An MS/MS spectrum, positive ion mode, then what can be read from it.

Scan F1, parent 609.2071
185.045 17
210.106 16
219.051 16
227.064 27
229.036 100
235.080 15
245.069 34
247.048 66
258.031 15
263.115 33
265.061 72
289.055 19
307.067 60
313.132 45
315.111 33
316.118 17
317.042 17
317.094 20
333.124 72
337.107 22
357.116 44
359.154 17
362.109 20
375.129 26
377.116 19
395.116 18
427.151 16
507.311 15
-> Tentative formulas, best first: C31H33N2O11+, score 0.19. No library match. Retention 163 s.

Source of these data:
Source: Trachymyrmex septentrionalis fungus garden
MS platform: maXis
Extract: dichloromethane/methanol
Method: C18 reversed phase, ESI, maXis Q-TOF
Material: fungus garden
Dataset: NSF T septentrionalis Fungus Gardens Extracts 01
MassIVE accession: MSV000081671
